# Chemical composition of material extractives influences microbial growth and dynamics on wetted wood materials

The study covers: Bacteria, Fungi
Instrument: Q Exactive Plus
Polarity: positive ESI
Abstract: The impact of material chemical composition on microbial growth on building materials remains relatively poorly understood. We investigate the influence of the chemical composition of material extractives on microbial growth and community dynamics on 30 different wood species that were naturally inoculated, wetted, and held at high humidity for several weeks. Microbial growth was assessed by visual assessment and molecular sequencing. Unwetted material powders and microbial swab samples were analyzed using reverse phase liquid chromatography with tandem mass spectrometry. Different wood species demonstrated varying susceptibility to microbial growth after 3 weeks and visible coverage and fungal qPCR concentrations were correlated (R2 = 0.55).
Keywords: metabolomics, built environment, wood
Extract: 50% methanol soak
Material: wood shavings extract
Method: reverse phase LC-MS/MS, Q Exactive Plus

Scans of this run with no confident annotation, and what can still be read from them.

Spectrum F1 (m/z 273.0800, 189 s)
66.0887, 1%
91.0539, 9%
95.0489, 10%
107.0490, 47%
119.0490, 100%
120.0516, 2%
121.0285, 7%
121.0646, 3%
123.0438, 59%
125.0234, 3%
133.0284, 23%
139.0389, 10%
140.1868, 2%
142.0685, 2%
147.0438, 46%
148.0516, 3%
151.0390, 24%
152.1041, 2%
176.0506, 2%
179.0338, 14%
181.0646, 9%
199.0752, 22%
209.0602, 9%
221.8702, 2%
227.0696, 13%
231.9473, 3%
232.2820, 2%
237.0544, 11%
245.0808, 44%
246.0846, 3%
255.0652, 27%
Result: Small ions: 139.0389 C7H7O3+, 123.0438 C7H7O2+, 107.0490 C7H7O+, 95.0489 C6H7O+, 91.0539 C7H7+. Formula: undetermined. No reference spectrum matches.

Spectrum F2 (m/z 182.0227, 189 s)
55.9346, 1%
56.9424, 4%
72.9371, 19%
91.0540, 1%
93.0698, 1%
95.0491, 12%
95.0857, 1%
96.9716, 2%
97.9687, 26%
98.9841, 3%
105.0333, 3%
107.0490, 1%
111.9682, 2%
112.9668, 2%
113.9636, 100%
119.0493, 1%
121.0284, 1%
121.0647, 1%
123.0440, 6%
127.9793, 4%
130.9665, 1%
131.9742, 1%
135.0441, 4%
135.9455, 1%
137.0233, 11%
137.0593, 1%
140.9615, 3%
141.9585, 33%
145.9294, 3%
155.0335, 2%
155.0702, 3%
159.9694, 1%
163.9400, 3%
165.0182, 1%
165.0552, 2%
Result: Reads as inorganic or metal-containing ion. (p = 0.80)

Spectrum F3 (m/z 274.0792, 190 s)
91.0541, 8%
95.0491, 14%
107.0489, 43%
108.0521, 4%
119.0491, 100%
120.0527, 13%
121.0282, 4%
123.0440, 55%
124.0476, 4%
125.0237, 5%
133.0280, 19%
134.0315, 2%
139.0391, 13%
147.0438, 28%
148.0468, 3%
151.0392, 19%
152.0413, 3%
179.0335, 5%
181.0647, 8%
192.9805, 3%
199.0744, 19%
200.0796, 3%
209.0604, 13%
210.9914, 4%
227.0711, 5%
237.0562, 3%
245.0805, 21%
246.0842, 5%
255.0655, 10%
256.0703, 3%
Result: Small ions: 139.0391 C7H7O3+, 123.0440 C7H7O2+, 107.0489 C7H7O+, 95.0491 C6H7O+, 91.0541 C7H7+. Ranked ion formulas (unconfirmed): C11H13N3NaO4+ 0.11. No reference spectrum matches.

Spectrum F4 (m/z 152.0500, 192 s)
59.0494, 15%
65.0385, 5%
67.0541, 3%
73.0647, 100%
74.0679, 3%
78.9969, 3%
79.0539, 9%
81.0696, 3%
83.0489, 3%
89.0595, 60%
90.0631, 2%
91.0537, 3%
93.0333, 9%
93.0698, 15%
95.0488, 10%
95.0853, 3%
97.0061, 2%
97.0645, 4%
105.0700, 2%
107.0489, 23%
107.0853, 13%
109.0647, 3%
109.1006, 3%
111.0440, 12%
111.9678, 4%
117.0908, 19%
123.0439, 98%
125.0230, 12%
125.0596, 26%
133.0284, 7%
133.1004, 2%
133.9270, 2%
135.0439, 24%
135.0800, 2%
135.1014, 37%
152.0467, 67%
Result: Small ions: 89.0595 C4H9O2+, 73.0647 C4H9O+, 59.0494 C3H7O+. Often a marker: 89.0595 (polyethylene glycol unit); isomers are possible. Formula: undetermined. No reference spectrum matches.

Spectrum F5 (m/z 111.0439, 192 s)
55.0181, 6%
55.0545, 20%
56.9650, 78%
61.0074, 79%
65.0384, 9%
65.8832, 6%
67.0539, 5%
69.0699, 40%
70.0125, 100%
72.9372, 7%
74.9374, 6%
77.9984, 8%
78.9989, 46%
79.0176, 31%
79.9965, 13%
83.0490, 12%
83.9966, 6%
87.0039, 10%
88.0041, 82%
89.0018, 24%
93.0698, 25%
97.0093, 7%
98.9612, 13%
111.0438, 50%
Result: Composition C6H7O2+; not identified further. May be an in-source fragment. Some main peaks are unassigned, so the spectrum may be mixed.

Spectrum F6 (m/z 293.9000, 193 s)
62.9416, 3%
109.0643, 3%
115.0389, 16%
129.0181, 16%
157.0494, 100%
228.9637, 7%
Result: Formula: undetermined. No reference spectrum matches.

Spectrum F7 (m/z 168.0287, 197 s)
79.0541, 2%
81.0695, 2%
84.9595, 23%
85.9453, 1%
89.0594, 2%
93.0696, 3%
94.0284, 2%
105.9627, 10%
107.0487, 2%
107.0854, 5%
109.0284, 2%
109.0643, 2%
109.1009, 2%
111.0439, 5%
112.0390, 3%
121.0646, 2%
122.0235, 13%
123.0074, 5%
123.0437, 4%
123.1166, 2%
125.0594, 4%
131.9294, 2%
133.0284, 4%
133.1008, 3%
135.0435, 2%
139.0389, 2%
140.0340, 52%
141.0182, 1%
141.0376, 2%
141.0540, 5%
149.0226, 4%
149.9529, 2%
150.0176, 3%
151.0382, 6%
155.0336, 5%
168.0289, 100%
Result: Likely formula C7H5NO4 ([M+H]+, ion C7H6NO4+). (p = 0.78).
Assigned peaks: 112.0390 C5H6NO2+ (loss of C2O2) | 122.0235 C6H4NO2+ (loss of CH2O2) | 140.0340 C6H6NO3+ (loss of CO) | 150.0176 C7H4NO3+ (loss of H2O) | 168.0289 precursor

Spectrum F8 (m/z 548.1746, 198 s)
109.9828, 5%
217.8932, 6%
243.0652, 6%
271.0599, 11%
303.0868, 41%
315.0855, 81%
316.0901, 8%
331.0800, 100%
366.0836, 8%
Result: Formula: undetermined. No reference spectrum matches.

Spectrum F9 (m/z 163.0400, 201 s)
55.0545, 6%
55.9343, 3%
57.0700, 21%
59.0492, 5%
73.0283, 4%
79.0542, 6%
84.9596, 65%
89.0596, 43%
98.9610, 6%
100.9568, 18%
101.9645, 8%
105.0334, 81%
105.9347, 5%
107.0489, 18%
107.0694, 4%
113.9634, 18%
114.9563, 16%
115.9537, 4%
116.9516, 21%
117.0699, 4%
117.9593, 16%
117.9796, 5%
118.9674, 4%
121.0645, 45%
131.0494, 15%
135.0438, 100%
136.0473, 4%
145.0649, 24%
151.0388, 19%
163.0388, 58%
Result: Small ions: 107.0489 C7H7O+, 89.0596 C4H9O2+. Often a marker: 89.0596 (polyethylene glycol unit); isomers are possible. Formula: undetermined. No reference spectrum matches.

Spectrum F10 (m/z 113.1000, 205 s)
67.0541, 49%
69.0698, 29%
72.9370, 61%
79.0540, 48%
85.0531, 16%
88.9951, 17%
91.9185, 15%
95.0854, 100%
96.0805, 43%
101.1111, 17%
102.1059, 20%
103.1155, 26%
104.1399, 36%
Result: Formula: undetermined. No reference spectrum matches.

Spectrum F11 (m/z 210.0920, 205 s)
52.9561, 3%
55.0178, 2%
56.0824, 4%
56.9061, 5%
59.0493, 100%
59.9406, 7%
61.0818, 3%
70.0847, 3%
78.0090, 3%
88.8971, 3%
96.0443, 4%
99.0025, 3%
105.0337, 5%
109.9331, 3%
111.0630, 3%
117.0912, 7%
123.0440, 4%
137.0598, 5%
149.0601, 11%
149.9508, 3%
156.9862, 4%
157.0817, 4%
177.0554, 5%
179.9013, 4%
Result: Small ions: 117.0912 C6H13O2+, 59.0493 C3H7O+. Formula: undetermined. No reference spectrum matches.

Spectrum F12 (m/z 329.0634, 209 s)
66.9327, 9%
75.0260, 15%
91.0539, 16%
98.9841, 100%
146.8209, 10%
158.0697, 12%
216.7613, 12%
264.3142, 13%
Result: Ion formula probably C15H14NaO7+. This ion alone may not settle the call. (p = 0.63).
Assigned peaks: 91.0539 C7H7+ | 158.0697 C9H11NaO+•

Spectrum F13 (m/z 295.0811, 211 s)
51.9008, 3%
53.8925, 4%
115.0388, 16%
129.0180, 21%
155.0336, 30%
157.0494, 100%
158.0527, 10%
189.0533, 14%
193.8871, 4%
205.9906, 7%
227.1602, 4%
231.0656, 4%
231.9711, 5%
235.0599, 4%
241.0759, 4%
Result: Ion formula probably C14H15O7+. (p = 0.89).
Assigned peaks: 115.0388 C5H7O3+ | 129.0180 C5H5O4+ | 155.0336 C7H7O4+ | 157.0494 C7H9O4+ | 231.0656 C13H11O4+ (loss of CH2O2 + H2O) | 235.0599 C12H11O5+ (loss of C2H4O2)

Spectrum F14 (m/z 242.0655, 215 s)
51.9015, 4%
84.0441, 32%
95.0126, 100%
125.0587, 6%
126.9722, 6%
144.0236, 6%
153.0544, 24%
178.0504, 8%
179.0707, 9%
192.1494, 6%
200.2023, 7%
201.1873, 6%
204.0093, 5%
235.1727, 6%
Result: Likely formula C10H11NO6 ([M+H]+, ion C10H12NO6+). (p = 0.83).
Assigned peaks: 84.0441 C4H6NO+ | 95.0126 C5H3O2+ | 125.0587 C7H9O2+ | 153.0544 C8H9O3+ (loss of C2H3NO3) | 178.0504 C9H8NO3+ (loss of CH2O2 + H2O)

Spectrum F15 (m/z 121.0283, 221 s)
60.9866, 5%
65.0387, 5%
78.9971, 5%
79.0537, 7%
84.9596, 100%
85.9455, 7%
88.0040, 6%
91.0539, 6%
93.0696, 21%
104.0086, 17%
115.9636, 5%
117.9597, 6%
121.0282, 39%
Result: Ion formula probably C7H5O2+. Some main peaks are unassigned, so the spectrum may be mixed.

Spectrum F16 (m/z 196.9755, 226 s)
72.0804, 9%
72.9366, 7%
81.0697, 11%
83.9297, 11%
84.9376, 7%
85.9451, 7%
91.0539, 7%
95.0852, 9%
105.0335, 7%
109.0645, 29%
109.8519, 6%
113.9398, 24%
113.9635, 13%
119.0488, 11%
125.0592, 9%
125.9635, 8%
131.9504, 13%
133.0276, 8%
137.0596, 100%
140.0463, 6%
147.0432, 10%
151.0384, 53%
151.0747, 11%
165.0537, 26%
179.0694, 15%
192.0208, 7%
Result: Formula: undetermined. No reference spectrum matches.
